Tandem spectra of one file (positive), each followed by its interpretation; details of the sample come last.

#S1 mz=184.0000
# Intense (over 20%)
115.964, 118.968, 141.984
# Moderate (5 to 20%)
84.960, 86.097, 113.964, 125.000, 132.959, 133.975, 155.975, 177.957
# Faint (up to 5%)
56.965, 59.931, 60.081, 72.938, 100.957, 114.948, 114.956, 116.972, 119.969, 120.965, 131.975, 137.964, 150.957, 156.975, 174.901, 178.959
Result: Likely inorganic or metal-containing ion. (p = 0.80). Retention time: 6.7 min.

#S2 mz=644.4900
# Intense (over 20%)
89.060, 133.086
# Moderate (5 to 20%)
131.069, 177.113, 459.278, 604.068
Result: Small ions: 133.086 C6H13O3+, 89.060 C4H9O2+. Retention time: 6.9 min.

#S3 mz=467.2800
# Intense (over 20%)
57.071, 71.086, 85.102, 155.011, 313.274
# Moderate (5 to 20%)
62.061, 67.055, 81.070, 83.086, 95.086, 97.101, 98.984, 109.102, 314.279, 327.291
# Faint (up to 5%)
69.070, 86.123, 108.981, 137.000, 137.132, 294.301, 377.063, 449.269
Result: Best ion formula, uncertain: C22H44O8P+. Likely class: Glycerophospholipids. (p = 0.68). Retention time: 6.5 min.
Assigned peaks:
- 57.071 C4H9+
- 67.055 C5H7+
- 71.086 C5H11+
- 81.070 C6H9+
- 83.086 C6H11+
- 85.102 C6H13+
- 95.086 C7H11+
- 97.101 C7H13+
- 98.984 H4O4P+
- 109.102 C8H13+
- 137.000 C3H6O4P+
- 155.011 C3H8O5P+
- 313.274 C19H37O3+
- 327.291 C20H39O3+
- 449.269 C22H42O7P+ loss of H2O

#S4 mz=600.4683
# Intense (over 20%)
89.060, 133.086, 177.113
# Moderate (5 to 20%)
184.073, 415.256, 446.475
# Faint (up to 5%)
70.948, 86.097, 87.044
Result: [M+NH4]+ of C30H62O10; probably Polidocanol, CCCCCCCCCCCCOCCOCCOCCOCCOCCOCCOCCOCCOCCO or a near isomer. Likely class: Organooxygen compounds. (p = 0.85). Retention time: 6.9 min.
Candidates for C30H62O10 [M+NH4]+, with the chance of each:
- Polidocanol, CCCCCCCCCCCCOCCOCCOCCOCCOCCOCCOCCOCCOCCO 0.85
- something else 0.15
Assigned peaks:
- 87.044 C4H7O2+
- 89.060 C4H9O2+
- 133.086 C6H13O3+
- 177.113 C8H17O4+
- 415.256 C18H39O10+

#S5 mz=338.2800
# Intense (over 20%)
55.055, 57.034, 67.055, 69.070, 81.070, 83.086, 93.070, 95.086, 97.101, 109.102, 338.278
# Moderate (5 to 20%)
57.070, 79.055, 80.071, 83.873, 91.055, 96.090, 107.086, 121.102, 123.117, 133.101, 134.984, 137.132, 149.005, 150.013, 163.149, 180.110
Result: Small ions: 163.149 C12H19+, 137.132 C10H17+, 133.101 C10H13+, 123.117 C9H15+, 121.102 C9H13+, 109.102 C8H13+, 107.086 C8H11+, 97.101 C7H13+, 95.086 C7H11+, 93.070 C7H9+, 91.055 C7H7+, 83.086 C6H11+, 81.070 C6H9+, 79.055 C6H7+, 69.070 C5H9+, 67.055 C5H7+, 57.070 C4H9+, 57.034 C3H5O+, 55.055 C4H7+. Retention time: 6.9 min.

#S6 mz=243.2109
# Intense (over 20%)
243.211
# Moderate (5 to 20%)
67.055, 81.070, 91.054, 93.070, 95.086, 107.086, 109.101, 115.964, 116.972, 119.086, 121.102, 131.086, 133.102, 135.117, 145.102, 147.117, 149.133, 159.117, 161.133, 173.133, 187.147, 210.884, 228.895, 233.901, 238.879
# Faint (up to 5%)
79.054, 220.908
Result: Ion formula C18H27+; adduct and structure open. A better scan would help confirm this. (p = 0.97). Retention time: 6.8 min.
Assigned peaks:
- 67.055 C5H7+
- 79.054 C6H7+
- 81.070 C6H9+
- 91.054 C7H7+
- 93.070 C7H9+
- 95.086 C7H11+
- 107.086 C8H11+
- 109.101 C8H13+
- 119.086 C9H11+
- 121.102 C9H13+
- 131.086 C10H11+
- 133.102 C10H13+
- 135.117 C10H15+
- 145.102 C11H13+ loss of C7H14
- 147.117 C11H15+ loss of C7H12
- 149.133 C11H17+ loss of C7H10
- 159.117 C12H15+ loss of C6H12
- 161.133 C12H17+ loss of C6H10
- 173.133 C13H17+ loss of C5H10
- 243.211 C18H27+ (precursor)

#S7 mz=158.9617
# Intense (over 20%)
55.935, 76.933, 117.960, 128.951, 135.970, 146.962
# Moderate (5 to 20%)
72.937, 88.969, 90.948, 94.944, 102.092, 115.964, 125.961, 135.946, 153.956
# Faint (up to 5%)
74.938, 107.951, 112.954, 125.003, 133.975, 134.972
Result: Likely inorganic or metal-containing ion. (p = 0.80). Retention time: 6.7 min.

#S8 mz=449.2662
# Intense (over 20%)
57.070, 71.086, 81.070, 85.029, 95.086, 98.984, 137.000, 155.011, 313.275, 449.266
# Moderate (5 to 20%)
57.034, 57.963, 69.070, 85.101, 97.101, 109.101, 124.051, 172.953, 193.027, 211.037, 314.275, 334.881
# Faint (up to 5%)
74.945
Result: Best ion formula, uncertain: C22H42O7P+. Another ion of the same compound would help confirm this. (p = 0.71). Retention time: 6.5 min.
Assigned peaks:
- 57.034 C3H5O+
- 57.070 C4H9+
- 69.070 C5H9+
- 71.086 C5H11+
- 81.070 C6H9+
- 85.029 C4H5O2+
- 85.101 C6H13+
- 95.086 C7H11+
- 97.101 C7H13+
- 98.984 H4O4P+
- 109.101 C8H13+
- 137.000 C3H6O4P+
- 155.011 C3H8O5P+
- 193.027 C6H10O5P+
- 211.037 C6H12O6P+
- 313.275 C19H37O3+
- 449.266 C22H42O7P+ (precursor)

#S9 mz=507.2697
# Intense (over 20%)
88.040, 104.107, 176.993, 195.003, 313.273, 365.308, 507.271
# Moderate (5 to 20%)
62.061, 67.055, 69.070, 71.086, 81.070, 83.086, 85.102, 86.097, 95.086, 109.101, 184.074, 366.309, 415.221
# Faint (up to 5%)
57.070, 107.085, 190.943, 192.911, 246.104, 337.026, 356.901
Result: Small ions: 109.101 C8H13+, 104.107 C5H14NO+, 95.086 C7H11+, 88.040 C3H6NO2+, 86.097 C5H12N+, 85.102 C6H13+, 83.086 C6H11+, 81.070 C6H9+, 71.086 C5H11+, 69.070 C5H9+, 67.055 C5H7+, 62.061 C2H8NO+. Retention time: 6.5 min.

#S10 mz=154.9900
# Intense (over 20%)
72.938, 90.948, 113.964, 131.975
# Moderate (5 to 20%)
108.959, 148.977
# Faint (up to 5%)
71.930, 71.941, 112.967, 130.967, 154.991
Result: Likely inorganic or metal-containing ion. (p = 0.80). Retention time: 6.9 min.

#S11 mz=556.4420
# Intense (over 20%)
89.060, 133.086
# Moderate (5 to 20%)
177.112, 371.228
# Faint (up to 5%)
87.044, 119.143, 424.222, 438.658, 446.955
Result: [M+NH4]+ of C28H58O9; probably Octaethylene glycol monododecyl ether, CCCCCCCCCCCCOCCOCCOCCOCCOCCOCCOCCOCCO or a near isomer. Likely class: Organooxygen compounds. (p = 0.75). Retention time: 6.9 min.
Candidates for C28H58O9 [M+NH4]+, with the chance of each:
- Octaethylene glycol monododecyl ether, CCCCCCCCCCCCOCCOCCOCCOCCOCCOCCOCCOCCO 0.75
- something else 0.25
Assigned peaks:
- 89.060 C4H9O2+
- 133.086 C6H13O3+
- 177.112 C8H17O4+
- 371.228 C16H35O9+

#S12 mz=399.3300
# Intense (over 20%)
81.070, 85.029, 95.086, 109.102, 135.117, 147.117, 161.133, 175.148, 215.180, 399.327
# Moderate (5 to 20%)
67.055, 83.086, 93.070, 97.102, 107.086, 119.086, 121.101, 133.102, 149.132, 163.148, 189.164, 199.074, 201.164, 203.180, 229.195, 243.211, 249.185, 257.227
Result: Small ions: 163.148 C12H19+, 161.133 C12H17+, 149.132 C11H17+, 147.117 C11H15+, 135.117 C10H15+, 133.102 C10H13+, 121.101 C9H13+, 119.086 C9H11+, 109.102 C8H13+, 107.086 C8H11+, 97.102 C7H13+, 95.086 C7H11+, 93.070 C7H9+, 85.029 C4H5O2+, 83.086 C6H11+, 81.070 C6H9+, 67.055 C5H7+. Ranked ion formulas (unconfirmed): C24H47O2S+, score 0.15. Retention time: 6.6 min.

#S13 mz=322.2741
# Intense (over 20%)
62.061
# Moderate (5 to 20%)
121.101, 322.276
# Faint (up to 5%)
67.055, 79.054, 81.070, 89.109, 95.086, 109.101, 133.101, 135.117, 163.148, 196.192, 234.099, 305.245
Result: Tentatively the lipid NAE 18:3 (C20H35NO2, [M+H]+). (p = 0.94). Retention time: 6.5 min.
Assigned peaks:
- 62.061 C2H8NO+
- 81.070 C6H9+
- 95.086 C7H11+
- 109.101 C8H13+
- 121.101 C9H13+
- 322.276 C20H36NO2+ (precursor)

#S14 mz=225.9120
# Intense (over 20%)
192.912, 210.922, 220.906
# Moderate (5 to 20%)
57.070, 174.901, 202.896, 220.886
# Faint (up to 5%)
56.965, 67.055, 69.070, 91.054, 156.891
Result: Likely inorganic or metal-containing ion. (p = 0.80). Retention time: 6.5 min.

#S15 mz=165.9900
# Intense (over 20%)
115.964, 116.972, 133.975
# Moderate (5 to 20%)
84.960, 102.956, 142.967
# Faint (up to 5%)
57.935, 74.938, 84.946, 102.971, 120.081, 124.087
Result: Likely inorganic or metal-containing ion. (p = 0.80). Retention time: 6.7 min.

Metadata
Organism: Mus musculus
Mass spectrometer: Q Exactive
Study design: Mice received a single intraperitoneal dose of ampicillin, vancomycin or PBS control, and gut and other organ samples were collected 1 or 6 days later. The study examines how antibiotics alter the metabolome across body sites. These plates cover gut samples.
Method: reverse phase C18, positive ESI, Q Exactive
Extract: methanol-water (1:1)
Title: ABX 3D Mouse Plates 1-16
MassIVE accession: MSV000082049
